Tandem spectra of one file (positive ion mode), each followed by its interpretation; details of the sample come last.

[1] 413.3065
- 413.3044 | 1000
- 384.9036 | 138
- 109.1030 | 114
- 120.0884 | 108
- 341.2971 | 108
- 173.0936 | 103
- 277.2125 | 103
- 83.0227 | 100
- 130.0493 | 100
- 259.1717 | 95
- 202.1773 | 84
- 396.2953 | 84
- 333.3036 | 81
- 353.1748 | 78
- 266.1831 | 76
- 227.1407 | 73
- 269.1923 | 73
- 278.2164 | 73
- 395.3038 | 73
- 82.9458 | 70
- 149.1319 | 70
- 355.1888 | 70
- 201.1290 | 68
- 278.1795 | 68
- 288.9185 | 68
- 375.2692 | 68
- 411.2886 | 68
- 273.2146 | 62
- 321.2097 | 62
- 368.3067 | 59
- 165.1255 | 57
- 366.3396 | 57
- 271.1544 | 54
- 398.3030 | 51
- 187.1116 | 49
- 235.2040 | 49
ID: Best ion formula, uncertain: C27H41O3+. A better scan would help confirm this. tR 299 s.

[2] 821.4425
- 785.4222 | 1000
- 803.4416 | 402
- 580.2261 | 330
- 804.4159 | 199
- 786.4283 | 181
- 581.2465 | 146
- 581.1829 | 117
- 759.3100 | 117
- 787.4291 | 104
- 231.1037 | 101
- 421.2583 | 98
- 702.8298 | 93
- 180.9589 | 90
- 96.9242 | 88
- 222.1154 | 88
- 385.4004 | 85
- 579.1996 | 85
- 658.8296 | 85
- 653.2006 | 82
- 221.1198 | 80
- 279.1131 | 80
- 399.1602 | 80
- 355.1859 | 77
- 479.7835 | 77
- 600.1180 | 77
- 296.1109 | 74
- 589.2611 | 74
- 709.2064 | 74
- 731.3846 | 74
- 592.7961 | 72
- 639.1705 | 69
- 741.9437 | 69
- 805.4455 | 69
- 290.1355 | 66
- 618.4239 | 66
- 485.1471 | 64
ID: Neutral losses: NH3 to 804.4159, 2 H2O to 785.4222. tR 301 s.

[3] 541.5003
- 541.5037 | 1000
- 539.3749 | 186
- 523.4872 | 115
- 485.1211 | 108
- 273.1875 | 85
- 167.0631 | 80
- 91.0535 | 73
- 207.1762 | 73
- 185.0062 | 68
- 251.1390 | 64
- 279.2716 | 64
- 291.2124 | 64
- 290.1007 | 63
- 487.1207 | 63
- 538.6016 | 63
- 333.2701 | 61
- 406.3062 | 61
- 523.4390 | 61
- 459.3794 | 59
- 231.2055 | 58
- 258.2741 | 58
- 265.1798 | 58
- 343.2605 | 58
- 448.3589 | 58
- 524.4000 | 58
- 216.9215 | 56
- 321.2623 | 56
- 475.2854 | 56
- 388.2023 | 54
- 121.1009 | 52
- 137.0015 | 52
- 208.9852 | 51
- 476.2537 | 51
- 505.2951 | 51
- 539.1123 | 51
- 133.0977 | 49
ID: Small ions: 121.1009 C9H13+, 91.0535 C7H7+. Often a marker: 91.0535 (benzyl or tropylium); isomers are possible. tR 306 s.

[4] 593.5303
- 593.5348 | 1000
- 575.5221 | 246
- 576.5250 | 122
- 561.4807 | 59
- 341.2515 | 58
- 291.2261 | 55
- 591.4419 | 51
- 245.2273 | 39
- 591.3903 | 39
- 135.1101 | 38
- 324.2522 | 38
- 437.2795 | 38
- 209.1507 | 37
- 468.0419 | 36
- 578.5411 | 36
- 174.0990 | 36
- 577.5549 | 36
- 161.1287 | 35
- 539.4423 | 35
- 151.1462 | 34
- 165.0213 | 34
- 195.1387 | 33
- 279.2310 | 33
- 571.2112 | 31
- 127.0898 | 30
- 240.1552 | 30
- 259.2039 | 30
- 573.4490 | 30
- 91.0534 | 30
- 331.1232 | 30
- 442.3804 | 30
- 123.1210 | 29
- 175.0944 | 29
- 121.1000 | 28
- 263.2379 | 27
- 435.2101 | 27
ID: Neutral losses: H2O to 575.5221. Small ions: 161.1287 C7H17N2O2+, 91.0534 C7H7+. tR 315 s.

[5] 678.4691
- 184.0722 | 1000 [C9H12O4+•]
- 678.4608 | 372
- 585.3458 | 111
- 676.7027 | 90
- 519.2233 | 77
- 217.0437 | 75
- 555.4250 | 75
- 140.0677 | 71
- 164.0182 | 69 [C4H6NO6+]
- 153.1010 | 66
- 638.8497 | 66
- 644.4149 | 66
- 525.3821 | 60
- 532.7425 | 60
- 548.7815 | 60
- 141.1266 | 56 [C9H17O+]
- 534.3220 | 56
- 542.1033 | 56
- 346.2035 | 54
- 583.3292 | 54
- 283.1592 | 51
- 395.1595 | 51
- 476.2885 | 51
- 288.1262 | 49
- 621.4285 | 49
- 507.3600 | 47
- 617.3224 | 47
- 587.3598 | 45
- 605.4510 | 45
- 675.5049 | 45
- 676.4651 | 45
- 233.1779 | 43
- 249.1116 | 43 [C14H17O4+]
- 323.1399 | 43 [C17H24O4P+]
- 395.4293 | 43
- 339.2837 | 41
ID: Best ion formula, uncertain: C35H69NO9P+. Class: Glycerophospholipids. (p = 0.55). tR 318 s.

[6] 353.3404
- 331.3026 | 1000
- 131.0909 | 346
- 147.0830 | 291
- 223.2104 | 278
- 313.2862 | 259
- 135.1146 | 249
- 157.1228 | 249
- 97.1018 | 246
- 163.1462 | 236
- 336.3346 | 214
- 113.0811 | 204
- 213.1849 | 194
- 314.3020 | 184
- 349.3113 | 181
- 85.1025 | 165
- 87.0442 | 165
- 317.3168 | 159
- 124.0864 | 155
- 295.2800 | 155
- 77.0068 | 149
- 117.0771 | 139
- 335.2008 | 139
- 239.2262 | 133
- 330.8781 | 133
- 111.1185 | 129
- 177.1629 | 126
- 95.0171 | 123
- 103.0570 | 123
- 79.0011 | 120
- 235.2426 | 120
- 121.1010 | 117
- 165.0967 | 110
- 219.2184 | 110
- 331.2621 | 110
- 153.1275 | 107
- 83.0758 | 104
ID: Small ions: 157.1228 C9H17O2+, 153.1275 C10H17O+, 124.0864 C6H10N3+, 121.1010 C9H13+, 97.1018 C7H13+, 87.0442 C4H7O2+. tR 333 s.

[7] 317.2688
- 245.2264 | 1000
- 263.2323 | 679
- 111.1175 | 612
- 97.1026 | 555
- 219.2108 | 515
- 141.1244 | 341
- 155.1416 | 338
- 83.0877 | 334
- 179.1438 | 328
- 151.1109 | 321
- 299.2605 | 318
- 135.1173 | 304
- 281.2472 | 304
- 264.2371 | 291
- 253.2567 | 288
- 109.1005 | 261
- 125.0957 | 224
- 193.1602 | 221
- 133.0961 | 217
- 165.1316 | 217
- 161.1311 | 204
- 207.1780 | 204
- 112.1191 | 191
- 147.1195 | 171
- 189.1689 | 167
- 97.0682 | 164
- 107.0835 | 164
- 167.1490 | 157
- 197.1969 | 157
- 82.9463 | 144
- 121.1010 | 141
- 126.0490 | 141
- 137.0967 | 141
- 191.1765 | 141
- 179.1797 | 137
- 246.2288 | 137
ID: Ion formula C18H37O4+; adduct and structure open. A better scan would help confirm this. Some main peaks are unassigned, so the spectrum may be mixed. tR 359 s.

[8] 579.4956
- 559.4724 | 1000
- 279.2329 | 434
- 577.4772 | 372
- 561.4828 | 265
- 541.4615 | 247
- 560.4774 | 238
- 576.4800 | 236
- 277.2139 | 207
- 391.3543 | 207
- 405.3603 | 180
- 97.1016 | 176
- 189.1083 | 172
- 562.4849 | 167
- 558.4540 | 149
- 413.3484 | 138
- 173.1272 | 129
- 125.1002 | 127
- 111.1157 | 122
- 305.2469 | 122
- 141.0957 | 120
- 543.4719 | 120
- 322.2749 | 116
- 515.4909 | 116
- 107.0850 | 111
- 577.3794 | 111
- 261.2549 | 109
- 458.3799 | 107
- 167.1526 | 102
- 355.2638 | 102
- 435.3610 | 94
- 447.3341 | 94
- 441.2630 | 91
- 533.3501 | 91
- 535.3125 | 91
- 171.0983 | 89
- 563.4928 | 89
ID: Formula candidates: C34H68NaO5+ (score 0.09, explains 62%). Small ions: 107.0850 C8H11+, 97.1016 C7H13+. tR 360 s.

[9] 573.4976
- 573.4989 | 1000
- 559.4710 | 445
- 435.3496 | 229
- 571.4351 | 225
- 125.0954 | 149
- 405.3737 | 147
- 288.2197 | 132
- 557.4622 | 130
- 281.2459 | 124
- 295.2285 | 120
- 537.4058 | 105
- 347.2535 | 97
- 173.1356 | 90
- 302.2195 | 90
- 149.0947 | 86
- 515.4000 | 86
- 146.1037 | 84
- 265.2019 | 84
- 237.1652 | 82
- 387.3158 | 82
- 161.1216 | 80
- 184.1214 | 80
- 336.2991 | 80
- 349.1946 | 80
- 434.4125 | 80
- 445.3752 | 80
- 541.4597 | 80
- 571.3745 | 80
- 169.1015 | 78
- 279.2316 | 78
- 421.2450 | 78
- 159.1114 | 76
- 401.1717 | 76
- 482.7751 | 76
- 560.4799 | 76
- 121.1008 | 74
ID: Small ions: 169.1015 C13H13+, 121.1008 C9H13+. tR 368 s.

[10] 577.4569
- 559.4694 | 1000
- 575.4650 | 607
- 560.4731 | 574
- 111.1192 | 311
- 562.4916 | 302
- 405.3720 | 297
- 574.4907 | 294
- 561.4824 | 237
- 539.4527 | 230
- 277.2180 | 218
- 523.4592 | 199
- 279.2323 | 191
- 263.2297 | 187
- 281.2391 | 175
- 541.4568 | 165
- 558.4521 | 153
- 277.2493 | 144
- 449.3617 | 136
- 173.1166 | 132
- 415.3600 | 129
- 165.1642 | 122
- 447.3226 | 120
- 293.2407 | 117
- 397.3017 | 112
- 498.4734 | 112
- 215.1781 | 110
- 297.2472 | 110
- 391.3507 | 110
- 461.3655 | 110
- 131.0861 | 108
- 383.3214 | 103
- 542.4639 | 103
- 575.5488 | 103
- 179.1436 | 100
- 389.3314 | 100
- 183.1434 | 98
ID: Small ions: 165.1642 C12H21+, 131.0861 C10H11+. tR 369 s.

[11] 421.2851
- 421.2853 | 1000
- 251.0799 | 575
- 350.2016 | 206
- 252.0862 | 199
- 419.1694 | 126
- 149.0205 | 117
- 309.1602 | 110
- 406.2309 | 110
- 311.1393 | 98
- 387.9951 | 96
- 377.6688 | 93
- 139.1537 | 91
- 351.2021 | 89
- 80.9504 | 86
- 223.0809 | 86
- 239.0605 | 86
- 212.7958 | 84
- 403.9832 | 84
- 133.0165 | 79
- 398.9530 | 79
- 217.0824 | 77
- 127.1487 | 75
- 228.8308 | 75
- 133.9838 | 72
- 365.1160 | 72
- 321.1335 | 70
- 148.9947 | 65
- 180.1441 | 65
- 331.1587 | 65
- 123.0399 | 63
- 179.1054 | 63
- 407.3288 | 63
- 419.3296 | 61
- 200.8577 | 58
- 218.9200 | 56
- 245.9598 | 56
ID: Best ion formula, uncertain: C27H37N2O2+. tR 374 s.

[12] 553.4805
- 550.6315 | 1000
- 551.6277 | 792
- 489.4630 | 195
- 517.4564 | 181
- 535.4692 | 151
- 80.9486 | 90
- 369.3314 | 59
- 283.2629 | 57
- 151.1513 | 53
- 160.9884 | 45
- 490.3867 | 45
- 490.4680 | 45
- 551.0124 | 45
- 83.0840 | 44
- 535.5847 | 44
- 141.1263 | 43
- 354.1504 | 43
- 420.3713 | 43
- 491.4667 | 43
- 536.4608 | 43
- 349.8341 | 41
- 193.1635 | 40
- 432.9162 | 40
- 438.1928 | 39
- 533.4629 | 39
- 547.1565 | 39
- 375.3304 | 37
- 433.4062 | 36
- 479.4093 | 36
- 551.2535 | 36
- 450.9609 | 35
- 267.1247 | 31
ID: Neutral losses: H2O to 535.4692, CH2O2 + H2O to 489.4630. tR 378 s.

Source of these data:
Organism or sample type: Homo sapiens
Instrument: maXis
Data set: DrugMetabolism
